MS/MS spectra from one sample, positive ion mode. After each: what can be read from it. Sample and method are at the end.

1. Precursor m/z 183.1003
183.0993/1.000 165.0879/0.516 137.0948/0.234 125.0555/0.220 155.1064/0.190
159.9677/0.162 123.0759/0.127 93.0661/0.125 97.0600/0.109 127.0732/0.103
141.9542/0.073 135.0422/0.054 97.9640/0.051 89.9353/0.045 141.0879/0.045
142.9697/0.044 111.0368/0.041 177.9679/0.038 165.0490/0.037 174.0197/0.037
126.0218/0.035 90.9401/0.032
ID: Neutral losses: H2O to 165.0879, CH2O2 to 137.0948. Best ion formula, uncertain: C10H15O3+. Eluted at 127 s.

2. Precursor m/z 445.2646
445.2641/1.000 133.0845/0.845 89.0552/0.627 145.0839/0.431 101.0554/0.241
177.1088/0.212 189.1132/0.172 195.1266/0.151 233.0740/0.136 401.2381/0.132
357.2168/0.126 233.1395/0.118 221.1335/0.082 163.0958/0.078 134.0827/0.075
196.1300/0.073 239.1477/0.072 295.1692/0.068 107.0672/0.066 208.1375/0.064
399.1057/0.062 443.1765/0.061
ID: C19H41O11+; most likely C19H40O11 as [M+H]+. No structure assigned. Estimated probability 0.93. Eluted at 144 s.
Candidates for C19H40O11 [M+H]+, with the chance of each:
  OCCOCCOCCOCCOCC(O)COCCOCCOCCOCCO (in silico) (0.06)
  OCCOCCOCCOCCOCCOCC(O)COCCOCCOCCO (in silico) (0.05)
  not listed (0.89)

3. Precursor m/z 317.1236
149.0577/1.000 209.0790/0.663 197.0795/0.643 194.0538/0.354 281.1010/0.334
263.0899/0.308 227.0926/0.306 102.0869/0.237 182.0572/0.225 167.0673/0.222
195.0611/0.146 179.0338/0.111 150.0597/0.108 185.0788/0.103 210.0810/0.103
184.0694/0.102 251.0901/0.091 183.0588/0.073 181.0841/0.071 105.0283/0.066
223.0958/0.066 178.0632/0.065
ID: Neutral losses: 2 H2O to 281.1010, 3 H2O to 263.0899, C5H8O4 to 185.0788. C14H21O8+; most likely C14H20O8 as [M+H]+. No structure assigned. Estimated probability 0.88. Eluted at 137 s.

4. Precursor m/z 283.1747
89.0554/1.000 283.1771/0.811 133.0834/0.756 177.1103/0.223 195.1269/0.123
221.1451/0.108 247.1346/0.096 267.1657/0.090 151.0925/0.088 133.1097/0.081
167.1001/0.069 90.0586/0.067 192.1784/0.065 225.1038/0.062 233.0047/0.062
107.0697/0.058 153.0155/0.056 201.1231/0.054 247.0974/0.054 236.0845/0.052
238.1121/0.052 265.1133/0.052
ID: Composition C12H27O7+; not identified further. This scan alone may not settle the call. Much of the strong signal is not assigned to this ion. Eluted at 132 s.

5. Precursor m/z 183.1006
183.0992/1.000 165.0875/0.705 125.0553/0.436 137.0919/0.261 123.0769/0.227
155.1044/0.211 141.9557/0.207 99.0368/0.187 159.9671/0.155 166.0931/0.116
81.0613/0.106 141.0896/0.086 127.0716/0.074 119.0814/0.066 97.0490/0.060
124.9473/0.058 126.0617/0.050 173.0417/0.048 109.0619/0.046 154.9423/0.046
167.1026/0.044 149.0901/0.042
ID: Neutral losses: CO to 155.1044, C2H2O to 141.0896. Best ion formula, uncertain: C10H15O3+. Eluted at 127 s.

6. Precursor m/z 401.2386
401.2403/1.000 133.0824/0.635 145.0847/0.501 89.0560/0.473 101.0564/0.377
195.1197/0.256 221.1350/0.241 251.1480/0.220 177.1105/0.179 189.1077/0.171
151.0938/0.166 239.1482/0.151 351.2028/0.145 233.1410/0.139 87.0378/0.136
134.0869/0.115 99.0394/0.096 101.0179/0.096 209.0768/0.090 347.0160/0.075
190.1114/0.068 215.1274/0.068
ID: Best ion formula, uncertain: C17H37O10+. This scan alone may not settle the call. Much of the strong signal is not assigned to this ion. Eluted at 140 s.

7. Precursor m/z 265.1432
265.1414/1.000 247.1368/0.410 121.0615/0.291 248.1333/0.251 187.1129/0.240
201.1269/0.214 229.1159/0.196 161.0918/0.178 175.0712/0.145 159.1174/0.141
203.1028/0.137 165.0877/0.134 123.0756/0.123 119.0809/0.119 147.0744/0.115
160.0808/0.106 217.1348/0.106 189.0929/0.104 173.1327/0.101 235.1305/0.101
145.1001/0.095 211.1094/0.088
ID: Neutral losses: CH2O to 235.1305, 3 H2O to 211.1094, CH2O2 + H2O to 201.1269. Composition C15H21O4+; not identified further. Much of the strong signal is not assigned to this ion. Eluted at 131 s.

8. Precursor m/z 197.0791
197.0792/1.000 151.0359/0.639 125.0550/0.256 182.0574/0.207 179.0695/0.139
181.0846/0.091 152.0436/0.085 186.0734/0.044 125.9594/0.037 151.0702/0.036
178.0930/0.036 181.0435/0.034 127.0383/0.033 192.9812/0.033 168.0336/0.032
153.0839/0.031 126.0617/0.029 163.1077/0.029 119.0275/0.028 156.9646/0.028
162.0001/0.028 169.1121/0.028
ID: Neutral losses: C2H6O to 151.0359. Composition C10H13O4+; not identified further. This scan alone may not settle the call. Eluted at 138 s.

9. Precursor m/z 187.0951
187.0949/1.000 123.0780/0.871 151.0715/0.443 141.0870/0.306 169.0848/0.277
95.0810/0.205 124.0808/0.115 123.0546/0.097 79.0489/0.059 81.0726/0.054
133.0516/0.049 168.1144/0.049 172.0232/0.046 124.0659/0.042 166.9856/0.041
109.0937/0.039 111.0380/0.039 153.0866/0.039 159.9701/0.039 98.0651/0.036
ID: Neutral losses: H2O to 169.0848, CH2O2 + H2O to 123.0780. Composition C9H15O4+; not identified further. This scan alone may not settle the call. Eluted at 146 s.

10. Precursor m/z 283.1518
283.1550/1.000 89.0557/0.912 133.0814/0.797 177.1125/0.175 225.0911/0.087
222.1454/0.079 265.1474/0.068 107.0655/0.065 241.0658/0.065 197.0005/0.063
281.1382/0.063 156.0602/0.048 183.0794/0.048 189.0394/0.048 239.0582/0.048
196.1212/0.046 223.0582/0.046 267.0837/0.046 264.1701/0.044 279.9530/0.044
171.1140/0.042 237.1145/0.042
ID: Best ion formula, uncertain: C15H23O5+. This scan alone may not settle the call. Much of the strong signal is not assigned to this ion. Eluted at 131 s.

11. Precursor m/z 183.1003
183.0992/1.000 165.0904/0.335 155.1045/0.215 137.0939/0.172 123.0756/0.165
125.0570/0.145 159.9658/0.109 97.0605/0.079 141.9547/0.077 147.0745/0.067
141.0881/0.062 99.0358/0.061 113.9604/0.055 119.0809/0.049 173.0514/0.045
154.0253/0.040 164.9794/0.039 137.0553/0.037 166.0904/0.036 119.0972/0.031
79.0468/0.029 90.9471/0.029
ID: Neutral losses: H2O to 165.0904, CO to 155.1045, C2H2O to 141.0881, CH2O2 to 137.0939. Best ion formula, uncertain: C10H15O3+. Eluted at 128 s.

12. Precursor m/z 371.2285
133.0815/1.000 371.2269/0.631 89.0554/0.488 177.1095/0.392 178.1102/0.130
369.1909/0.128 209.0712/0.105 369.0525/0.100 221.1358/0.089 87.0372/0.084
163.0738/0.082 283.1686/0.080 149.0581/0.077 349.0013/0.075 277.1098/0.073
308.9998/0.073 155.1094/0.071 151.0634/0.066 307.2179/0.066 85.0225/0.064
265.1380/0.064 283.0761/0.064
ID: Composition C16H35O9+; not identified further. This scan alone may not settle the call. Much of the strong signal is not assigned to this ion. Eluted at 145 s.

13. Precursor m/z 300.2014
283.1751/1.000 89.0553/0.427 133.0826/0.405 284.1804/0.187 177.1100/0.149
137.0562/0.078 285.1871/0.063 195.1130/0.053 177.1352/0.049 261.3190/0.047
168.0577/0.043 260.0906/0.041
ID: Neutral losses: NH3 to 283.1751. Best ion formula, uncertain: C12H30NO7+. This ion alone may not settle the call. Eluted at 132 s.

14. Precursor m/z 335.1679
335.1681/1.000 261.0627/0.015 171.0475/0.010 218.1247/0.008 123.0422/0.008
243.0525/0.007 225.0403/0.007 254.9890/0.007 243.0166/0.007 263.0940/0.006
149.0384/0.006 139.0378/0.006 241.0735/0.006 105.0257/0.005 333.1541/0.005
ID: Composition C13H28NaO8+; not identified further. This ion alone may not settle the call. Eluted at 126 s.

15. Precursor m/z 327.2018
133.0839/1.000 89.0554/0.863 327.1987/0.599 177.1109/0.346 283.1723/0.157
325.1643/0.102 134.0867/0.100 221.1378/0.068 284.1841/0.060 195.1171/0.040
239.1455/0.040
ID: Tentatively heptaethylene glycol, OCCOCCOCCOCCOCCOCCOCCO (C14H30O8, [M+H]+). Likely class: Organooxygen compounds. This scan alone may not settle the call. Estimated probability 0.54. Eluted at 139 s.
Candidates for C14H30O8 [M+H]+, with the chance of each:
  heptaethylene glycol, OCCOCCOCCOCCOCCOCCOCCO (0.54)
  not listed (0.46)

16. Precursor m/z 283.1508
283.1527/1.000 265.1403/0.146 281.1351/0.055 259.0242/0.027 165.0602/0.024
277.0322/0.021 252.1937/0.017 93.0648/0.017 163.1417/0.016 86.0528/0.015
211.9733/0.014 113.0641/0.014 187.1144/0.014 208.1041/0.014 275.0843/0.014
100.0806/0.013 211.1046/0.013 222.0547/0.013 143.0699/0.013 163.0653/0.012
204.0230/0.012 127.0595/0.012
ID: Neutral losses: H2O to 265.1403. Best ion formula, uncertain: C15H23O5+. This scan alone may not settle the call. Eluted at 146 s.

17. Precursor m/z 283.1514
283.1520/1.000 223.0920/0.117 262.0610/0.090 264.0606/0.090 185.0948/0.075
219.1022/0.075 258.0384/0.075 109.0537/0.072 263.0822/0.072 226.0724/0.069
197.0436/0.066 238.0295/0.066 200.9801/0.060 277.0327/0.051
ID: Best ion formula, uncertain: C15H23O5+. This scan alone may not settle the call. Eluted at 128 s.

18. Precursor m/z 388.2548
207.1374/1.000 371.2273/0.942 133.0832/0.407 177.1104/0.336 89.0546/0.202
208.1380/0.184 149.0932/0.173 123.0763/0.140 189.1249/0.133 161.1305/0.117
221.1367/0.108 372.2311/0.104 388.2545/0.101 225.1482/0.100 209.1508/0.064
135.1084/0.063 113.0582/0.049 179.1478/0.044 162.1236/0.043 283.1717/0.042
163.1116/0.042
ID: Neutral losses: NH3 to 371.2273. [M+NH4]+ of C16H34O9, probably Octaethylene glycol, OCCOCCOCCOCCOCCOCCOCCOCCO. Likely class: Organooxygen compounds. Estimated probability 0.82. Eluted at 144 s.
Candidates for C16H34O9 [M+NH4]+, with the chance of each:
  Octaethylene glycol, OCCOCCOCCOCCOCCOCCOCCOCCO (0.82)
  not listed (0.18)

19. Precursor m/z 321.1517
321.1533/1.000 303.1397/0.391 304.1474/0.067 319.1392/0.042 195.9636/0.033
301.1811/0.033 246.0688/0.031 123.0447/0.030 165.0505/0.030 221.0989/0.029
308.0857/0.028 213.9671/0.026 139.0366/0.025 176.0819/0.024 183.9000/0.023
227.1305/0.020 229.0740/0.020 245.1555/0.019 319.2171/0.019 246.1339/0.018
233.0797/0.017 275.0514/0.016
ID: Neutral losses: H2O to 303.1397. Candidate ion formulas, none certain: C13H22N4NaO4+, score 0.09. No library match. Eluted at 128 s.

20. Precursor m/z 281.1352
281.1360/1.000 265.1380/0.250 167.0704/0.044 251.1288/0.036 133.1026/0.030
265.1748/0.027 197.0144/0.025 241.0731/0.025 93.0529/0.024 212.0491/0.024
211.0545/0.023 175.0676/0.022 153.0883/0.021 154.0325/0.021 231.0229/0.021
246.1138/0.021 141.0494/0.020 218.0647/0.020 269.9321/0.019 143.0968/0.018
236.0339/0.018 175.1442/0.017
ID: Best ion formula, uncertain: C15H21O5+. This scan alone may not settle the call. Eluted at 148 s.

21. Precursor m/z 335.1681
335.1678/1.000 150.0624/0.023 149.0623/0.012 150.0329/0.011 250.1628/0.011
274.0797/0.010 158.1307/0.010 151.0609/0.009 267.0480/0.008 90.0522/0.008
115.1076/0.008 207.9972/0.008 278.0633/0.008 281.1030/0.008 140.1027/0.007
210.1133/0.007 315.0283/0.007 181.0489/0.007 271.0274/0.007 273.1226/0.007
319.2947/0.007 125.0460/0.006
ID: Composition C13H28NaO8+; not identified further. This ion alone may not settle the call. Eluted at 128 s.

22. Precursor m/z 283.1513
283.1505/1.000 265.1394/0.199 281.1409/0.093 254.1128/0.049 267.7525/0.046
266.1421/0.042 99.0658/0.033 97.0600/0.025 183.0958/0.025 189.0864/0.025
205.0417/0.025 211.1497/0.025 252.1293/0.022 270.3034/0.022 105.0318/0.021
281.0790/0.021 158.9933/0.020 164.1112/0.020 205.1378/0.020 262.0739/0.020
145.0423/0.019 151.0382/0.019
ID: Neutral losses: H2O to 265.1394. Best ion formula, uncertain: C15H23O5+. This scan alone may not settle the call. Eluted at 147 s.

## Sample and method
Organism: Homo sapiens
Instrument: maXis
Material: skin
Clinical group: healthy
Project: DrugMetabolism
